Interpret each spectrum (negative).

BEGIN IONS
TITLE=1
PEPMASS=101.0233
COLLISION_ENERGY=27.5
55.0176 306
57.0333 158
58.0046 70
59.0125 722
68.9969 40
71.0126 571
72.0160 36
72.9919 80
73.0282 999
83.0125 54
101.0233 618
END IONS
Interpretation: Mass differences fit CO to 73.0282, CH2O to 71.0126, C2H2O to 59.0125, CH2O2 to 55.0176.

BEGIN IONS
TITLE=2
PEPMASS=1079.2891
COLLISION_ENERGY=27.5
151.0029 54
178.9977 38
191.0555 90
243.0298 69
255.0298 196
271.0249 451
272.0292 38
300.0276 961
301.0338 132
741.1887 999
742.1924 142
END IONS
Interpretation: Tentatively CC1OC(Oc2c(-c3cc(O)c(CC4OCC(O)C(O)C4O)c(O)c3)oc3cc(O)cc(O)c3c2=O)C(OC2OC(COC(=O)C=Cc3ccc(O)c(O)c3)C(O)C(O)C2OC2OC(CO)C(O)C(O)C2O)C(O)C1O or a related isomer (C48H56O28, [M-H]-).
Fragment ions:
- 191.0555: C7H11O6-
- 243.0298: C13H7O5-
- 300.0276: C15H8O7-•
- 741.1887: C32H37O20-

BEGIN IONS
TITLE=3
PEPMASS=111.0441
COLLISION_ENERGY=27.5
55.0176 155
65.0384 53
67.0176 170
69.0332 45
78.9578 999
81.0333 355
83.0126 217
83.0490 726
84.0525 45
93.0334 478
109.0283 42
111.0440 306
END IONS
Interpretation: Mass differences fit H2O to 93.0334, CO to 83.0490, C2H4 to 83.0126, CH2O to 81.0333.

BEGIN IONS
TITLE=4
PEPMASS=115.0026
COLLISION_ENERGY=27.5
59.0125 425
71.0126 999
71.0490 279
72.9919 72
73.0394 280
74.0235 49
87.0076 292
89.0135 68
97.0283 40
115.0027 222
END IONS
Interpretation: Mass differences fit CO to 87.0076, CO2 to 71.0126.

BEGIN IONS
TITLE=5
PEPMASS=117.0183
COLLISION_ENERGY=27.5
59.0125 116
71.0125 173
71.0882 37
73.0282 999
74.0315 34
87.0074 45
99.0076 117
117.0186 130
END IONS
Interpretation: Mass differences fit H2O to 99.0076, CO2 to 73.0282, CH2O2 to 71.0125.

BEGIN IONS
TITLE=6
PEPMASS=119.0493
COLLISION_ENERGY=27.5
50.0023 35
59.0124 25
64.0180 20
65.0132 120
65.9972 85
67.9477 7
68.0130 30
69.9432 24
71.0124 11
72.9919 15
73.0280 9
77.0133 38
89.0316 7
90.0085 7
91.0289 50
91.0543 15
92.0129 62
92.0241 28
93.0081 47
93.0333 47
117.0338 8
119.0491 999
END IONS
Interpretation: Mass differences fit CO to 91.0543.

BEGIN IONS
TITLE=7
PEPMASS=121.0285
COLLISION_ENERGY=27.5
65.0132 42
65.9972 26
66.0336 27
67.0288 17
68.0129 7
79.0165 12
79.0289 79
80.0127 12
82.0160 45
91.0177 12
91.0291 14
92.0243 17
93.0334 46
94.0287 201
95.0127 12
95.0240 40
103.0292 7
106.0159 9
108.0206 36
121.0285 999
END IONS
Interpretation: Mass differences fit CO to 93.0334. Low-mass fragments fit 108.0206 C4H2N3O-.

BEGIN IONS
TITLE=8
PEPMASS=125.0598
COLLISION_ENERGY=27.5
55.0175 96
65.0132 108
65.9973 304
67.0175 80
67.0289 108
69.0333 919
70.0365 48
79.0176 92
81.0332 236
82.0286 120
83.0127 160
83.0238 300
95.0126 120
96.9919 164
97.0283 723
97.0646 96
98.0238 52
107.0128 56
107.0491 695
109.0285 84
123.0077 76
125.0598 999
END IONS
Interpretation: Mass differences fit H2O to 107.0491, CO to 97.0646, C2H4 to 97.0283, C3H6 to 83.0127.

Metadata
Organism listed for the study: Kadsura longipedunculata
MS platform: Q Exactive
Dataset: Reference metabolome of Kadsura longipedunculata, several tissues, redundant spectra removed
